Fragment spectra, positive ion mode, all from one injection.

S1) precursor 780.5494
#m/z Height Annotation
184.0730 100 C5H15NO4P+
146.9815 39
86.0962 25 C5H12N+
597.4838 12 C32H70O7P+
780.5505 11 precursor
721.4752 8
124.9996 4 C2H6O4P+
What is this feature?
Tentatively the lipid PC 36:5 (C44H78NO8P, [M+H]+). Eluted at 523 s.

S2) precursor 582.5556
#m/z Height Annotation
582.5553 100 precursor
184.1692 85 C11H22NO+
170.1536 10 C10H20NO+
200.1642 6 C11H22NO2+
185.1727 5
382.3665 5 C24H48NO2+
127.1115 4 C8H15O+
What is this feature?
Best ion formula, uncertain: C35H72N3O3+. A better scan would help confirm this. Eluted at 534 s.

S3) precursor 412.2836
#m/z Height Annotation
214.1068 100
182.1171 70 C10H16NO2+
412.2826 52 precursor
394.2728 24 C26H36NO2+ (loss of H2O)
170.1171 17 C9H16NO2+
213.1632 14 C16H21+
69.0698 14 C5H9+
196.0963 10 C10H14NO3+
225.1633 10 C17H21+
143.0852 10 C11H11+
231.1738 9 C16H23O+
217.1945 9 C16H25+
384.2887 8 C25H38NO2+ (loss of CO)
196.1330 7 C11H18NO2+
215.1102 7
224.1638 7 C13H22NO2+
109.1009 6 C8H13+
95.0853 5 C7H11+
119.0852 5 C9H11+
201.1634 5 C15H21+
83.0853 5 C6H11+
199.1478 5 C15H19+
57.0700 5 C4H9+
183.1202 5
395.2761 5
97.0645 4 C6H9O+
243.1737 4 C17H23O+
What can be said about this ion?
The ion is C26H38NO3+. Eluted at 530 s.

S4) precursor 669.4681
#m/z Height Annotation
669.4680 100 precursor
335.2184 34 C18H32NaO4+
335.2574 8 C21H35O3+
317.2080 5 C18H30NaO3+
391.2444 4 C21H36NaO5+
81.0697 4 C6H9+
95.0853 3 C7H11+
336.2217 3
67.0542 3 C5H7+
93.0697 2 C7H9+
109.1010 1 C8H13+
Best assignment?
Best ion formula, uncertain: C39H66NaO7+. Eluted at 534 s.

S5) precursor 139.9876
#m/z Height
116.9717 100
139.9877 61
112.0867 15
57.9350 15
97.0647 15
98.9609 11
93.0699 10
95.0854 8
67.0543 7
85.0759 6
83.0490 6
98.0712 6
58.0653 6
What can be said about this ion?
Likely inorganic or metal-containing ion. A better scan would help confirm this. Eluted at 531 s.

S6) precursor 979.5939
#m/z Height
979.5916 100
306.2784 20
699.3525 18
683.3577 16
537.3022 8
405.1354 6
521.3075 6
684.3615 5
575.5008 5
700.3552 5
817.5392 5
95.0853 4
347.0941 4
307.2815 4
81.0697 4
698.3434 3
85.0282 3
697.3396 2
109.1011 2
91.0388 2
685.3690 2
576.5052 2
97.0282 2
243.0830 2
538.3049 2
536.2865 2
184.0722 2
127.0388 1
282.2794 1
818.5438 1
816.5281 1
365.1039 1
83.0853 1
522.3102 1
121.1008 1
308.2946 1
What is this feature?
Low-mass fragments fit 127.0388 C6H7O3+, 109.1011 C8H13+, 97.0282 C5H5O2+, 95.0853 C7H11+, 91.0388 C3H7O3+, 85.0282 C4H5O2+, 83.0853 C6H11+, 81.0697 C6H9+. No confident formula. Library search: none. Eluted at 521 s.

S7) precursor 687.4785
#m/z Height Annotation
687.4779 100 precursor
349.1976 23 C18H30NaO5+
279.1220 9 C15H19O5+
351.2137 9 C18H32NaO5+
339.2884 6 C21H39O3+
445.1857 6
81.0698 5 C6H9+
317.2076 5 C18H30NaO3+
95.0854 5 C7H11+
331.1878 5 C18H28NaO4+
83.0854 4 C6H11+
69.0699 4 C5H9+
109.1012 3 C8H13+
121.1009 3
337.2723 3 C21H37O3+
67.0542 3 C5H7+
59.0493 3 C3H7O+
57.0701 3 C4H9+
446.1876 3
93.0698 2 C7H9+
318.2116 2
280.1265 2
107.0852 2 C8H11+
405.2216 2
97.1011 2 C7H13+
71.0855 2 C5H11+
119.0853 2 C9H11+
407.2417 2 C23H35O6+
350.2018 2
340.2926 2
332.2276 2
107.0492 2 C7H7O+
163.1114 2 C11H15O+
135.1168 2 C10H15+
219.1744 2 C15H23O+
195.0628 2 C8H12NaO4+
Best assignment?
Best ion formula, uncertain: C39H68NaO8+. Another ion of the same compound would help confirm this. Eluted at 534 s.

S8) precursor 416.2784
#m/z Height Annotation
149.0740 100
398.2676 74 C25H36NO3+ (loss of H2O)
200.0914 68 C9H14NO4+
338.3045 63
102.0370 26
132.0475 23
72.0443 22 C3H6NO+
156.1016 21 C8H14NO2+
339.3078 21
131.0635 20
168.1015 19 C9H14NO2+
214.1070 17 C10H16NO4+
380.2576 16 C25H34NO2+ (loss of 2 H2O)
95.0854 14 C7H11+
58.0653 14 C3H8N+
78.0371 14
399.2710 12
119.0853 12 C9H11+
267.2675 12
57.0701 12 C4H9+
344.2210 11 C21H30NO3+ (loss of C4H8O)
71.0854 11 C5H11+
109.1010 10 C8H13+
81.0698 9 C6H9+
97.1010 9 C7H13+
416.2806 9 precursor
326.2105 9 C21H28NO2+ (loss of C4H10O2)
215.1104 9
114.0370 8
161.1321 8 C12H17+
170.1173 7 C9H16NO2+
150.0778 7
296.2942 7
85.1010 7 C6H13+
397.2891 7
182.1171 7 C10H16NO2+
Best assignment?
Best ion formula, uncertain: C25H38NO4+. Eluted at 523 s.

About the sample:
Organism: Alternaria
Mass spectrometer: Q Exactive
Time: 3 weeks
Extract: ethyl acetate
Method: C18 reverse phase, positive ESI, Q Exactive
Material: fungal culture extract
Project: Chemical and Genetic Fungal Diversity
Tags: LCMS, ALTERNARIA
